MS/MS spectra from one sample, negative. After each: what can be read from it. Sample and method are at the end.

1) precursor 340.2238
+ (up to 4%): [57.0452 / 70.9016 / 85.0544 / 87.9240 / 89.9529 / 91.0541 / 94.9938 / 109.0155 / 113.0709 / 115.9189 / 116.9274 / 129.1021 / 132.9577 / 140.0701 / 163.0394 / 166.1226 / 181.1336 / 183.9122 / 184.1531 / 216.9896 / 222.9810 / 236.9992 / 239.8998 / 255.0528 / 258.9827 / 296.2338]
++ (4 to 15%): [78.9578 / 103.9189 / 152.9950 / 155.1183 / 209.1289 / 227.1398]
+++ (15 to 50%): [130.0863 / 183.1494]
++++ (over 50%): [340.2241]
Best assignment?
Mass differences fit CO2 to 296.2338. Assigned ions: 227.1398 C11H19N2O3-, 209.1289 C11H17N2O2-, 183.1494 C10H19N2O-, 155.1183 C8H15N2O-, 130.0863 C6H12NO2-, 129.1021 C6H13N2O-. [M-H]- of C17H31N3O4; a weak lead is diprotin A, CCC(C)C(N)C(=O)N1CCCC1C(=O)NC(C(=O)O)C(C)CC or something close to it. Observed at 335 s. Energy setting: 40.

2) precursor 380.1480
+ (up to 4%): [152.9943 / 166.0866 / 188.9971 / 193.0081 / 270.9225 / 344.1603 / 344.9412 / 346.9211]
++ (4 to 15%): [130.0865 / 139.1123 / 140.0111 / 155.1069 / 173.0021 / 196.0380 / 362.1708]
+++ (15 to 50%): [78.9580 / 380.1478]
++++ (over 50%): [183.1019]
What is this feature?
Formula candidates: C15H27NO8P- 0.25. Observed at 340 s. Energy setting: 40.

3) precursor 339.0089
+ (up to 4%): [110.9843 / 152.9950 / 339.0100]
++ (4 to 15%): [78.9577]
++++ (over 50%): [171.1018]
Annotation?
Formula candidates: C9H17Cl2O7S- 0.09. The spectrum may be mixed. Observed at 338 s. Energy setting: 40.

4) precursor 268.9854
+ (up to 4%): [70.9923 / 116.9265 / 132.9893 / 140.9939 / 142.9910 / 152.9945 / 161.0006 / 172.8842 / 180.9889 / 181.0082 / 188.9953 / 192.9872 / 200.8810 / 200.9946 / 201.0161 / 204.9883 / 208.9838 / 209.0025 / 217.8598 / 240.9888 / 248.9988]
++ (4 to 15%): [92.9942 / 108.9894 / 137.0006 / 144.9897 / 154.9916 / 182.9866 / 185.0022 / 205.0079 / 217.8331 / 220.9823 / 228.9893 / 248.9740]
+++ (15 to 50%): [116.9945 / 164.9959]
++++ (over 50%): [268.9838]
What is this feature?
Mass differences fit C3H2O3 to 182.9866. The spectrum may be mixed. Observed at 341 s. Energy setting: 40.

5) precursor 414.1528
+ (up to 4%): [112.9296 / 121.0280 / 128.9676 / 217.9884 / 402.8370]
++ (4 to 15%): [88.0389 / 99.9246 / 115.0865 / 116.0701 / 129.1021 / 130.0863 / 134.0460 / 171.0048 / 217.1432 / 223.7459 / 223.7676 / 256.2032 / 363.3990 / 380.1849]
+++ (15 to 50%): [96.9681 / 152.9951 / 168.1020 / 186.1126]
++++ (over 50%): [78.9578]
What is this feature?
Not annotated. Observed at 335 s. Energy setting: 40.

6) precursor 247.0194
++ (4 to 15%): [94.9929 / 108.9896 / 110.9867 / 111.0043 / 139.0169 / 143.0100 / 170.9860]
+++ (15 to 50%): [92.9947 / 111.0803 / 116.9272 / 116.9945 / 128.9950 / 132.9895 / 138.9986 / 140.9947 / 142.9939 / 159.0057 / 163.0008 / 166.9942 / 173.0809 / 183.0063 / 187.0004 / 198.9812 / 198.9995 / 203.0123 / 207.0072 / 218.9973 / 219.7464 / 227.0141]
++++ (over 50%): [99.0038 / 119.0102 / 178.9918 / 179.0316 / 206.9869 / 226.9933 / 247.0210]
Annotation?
Mass differences fit HF to 227.0141. Fragment formulas: 206.9869 C5HF6O2-, 198.9995 C7HF6-, 119.0102 C5H2F3-, 99.0038 C5HF2-. Ion formula probably C8H5F6O2-. The spectrum may be mixed. Observed at 338 s. Energy setting: 40.

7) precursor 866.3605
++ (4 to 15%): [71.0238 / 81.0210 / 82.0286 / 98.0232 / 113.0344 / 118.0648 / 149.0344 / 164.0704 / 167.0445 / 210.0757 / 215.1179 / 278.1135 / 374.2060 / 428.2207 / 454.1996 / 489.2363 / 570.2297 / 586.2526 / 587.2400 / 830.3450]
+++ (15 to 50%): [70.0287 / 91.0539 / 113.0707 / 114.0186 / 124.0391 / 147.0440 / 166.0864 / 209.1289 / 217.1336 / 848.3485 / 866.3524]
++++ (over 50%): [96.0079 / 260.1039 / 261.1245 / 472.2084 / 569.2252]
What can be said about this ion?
Mass differences fit H2O to 848.3485. Observed at 344 s. Energy setting: 40.

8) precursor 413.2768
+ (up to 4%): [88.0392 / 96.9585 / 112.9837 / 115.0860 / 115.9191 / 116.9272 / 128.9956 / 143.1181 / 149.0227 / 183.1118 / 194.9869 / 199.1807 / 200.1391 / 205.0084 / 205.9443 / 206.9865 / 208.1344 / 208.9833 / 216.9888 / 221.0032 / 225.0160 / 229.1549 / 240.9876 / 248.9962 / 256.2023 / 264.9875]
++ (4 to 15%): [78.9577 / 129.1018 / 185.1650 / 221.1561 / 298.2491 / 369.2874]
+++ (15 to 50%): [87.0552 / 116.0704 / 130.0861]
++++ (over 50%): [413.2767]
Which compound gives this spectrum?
Mass differences fit CO2 to 369.2874. Formula candidates: C20H37N4O5- 0.10. Observed at 341 s. Energy setting: 40.

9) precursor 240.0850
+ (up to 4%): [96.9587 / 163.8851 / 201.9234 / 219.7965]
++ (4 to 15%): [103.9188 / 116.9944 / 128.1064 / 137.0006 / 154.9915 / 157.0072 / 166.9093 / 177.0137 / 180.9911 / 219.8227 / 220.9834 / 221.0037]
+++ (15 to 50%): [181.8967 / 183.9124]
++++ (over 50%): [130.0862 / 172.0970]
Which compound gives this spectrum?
C9H15NNaO5-; most likely C8H15NO3 as [M-H+HCOONa]-. No structure assigned. This ion alone may not settle the call. Observed at 340 s. Energy setting: 40.

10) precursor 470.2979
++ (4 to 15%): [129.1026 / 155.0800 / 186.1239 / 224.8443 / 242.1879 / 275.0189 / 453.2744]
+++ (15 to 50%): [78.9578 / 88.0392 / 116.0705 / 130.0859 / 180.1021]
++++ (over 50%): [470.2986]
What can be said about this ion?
Unassigned. Observed at 340 s. Energy setting: 40.

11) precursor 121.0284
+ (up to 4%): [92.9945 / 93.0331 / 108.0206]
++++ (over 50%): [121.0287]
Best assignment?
Mass differences fit CO to 93.0331. Ion formula probably C7H5O2-. Observed at 339 s. Energy setting: 40.
Possible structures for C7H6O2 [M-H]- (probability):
0.13 2-Hydroxybenzaldehyde, O=Cc1ccccc1O
0.05 3-Hydroxybenzaldehyde, O=Cc1cccc(O)c1
0.82 other

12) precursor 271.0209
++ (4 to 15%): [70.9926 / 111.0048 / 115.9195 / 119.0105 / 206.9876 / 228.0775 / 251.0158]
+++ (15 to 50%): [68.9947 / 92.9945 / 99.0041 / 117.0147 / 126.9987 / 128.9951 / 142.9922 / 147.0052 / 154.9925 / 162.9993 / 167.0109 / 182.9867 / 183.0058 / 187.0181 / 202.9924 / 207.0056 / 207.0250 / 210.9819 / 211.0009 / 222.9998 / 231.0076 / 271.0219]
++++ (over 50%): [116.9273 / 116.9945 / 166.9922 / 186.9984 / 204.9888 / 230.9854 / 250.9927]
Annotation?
Ion formula C7H6F7O3-; adduct and structure open. This ion alone may not settle the call. The spectrum may be mixed. Observed at 344 s. Energy setting: 40.

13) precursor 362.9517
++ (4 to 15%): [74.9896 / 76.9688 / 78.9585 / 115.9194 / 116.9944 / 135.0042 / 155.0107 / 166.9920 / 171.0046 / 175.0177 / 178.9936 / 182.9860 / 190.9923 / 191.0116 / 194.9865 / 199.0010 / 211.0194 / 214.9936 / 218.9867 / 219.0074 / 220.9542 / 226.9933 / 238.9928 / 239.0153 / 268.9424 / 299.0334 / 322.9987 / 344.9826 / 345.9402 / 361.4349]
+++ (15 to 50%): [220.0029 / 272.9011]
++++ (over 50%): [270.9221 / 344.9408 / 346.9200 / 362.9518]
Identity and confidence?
Mass differences fit H2O to 344.9408. Formula candidates: C11H8ClN2O6S2- 0.39. The spectrum may be mixed. Observed at 337 s. Energy setting: 40.

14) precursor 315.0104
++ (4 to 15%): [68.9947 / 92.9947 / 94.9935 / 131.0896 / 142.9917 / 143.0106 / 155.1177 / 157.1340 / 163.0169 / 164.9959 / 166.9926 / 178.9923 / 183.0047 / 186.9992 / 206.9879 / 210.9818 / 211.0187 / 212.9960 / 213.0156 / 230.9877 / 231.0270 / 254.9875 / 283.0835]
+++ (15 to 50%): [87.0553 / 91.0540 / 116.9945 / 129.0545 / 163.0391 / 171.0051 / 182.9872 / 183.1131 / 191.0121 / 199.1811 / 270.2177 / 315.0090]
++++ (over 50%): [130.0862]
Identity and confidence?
Ion formula probably C8H6F7O5-. This ion alone may not settle the call. The spectrum may be mixed. Observed at 338 s. Energy setting: 40.

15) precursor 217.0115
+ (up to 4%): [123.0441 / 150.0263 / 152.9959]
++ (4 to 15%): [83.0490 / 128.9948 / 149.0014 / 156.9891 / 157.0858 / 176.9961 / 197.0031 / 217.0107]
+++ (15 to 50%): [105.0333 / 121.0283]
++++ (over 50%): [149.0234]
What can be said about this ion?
Ion formula probably C9H6NaO5-. This ion alone may not settle the call. Observed at 341 s. Energy setting: 40.

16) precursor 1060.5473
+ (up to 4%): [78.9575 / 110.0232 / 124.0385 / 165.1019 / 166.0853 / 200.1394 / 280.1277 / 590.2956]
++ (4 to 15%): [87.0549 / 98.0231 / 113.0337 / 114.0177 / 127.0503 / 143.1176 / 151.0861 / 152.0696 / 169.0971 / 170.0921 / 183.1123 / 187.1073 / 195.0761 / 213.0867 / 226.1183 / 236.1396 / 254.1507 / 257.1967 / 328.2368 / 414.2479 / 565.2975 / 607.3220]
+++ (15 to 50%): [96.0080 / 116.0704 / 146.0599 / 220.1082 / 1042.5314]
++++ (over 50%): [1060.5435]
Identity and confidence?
Mass differences fit H2O to 1042.5314. Observed at 336 s. Energy setting: 40.

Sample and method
Organism or sample type: Edwardsiella tarda
Mass spectrometer: Agilent 6470A
Strain: ATCC 15947
Time: 5 h
Treatment: exogenous L-arginine
Medium: M9 minimal medium
Material: Bacterial cells
Sample: chromatography: Normal phase; Agilent ZORBAX Eclipse Plus C18 (100 x 2.1 mm, 3.5 µm)
Dataset: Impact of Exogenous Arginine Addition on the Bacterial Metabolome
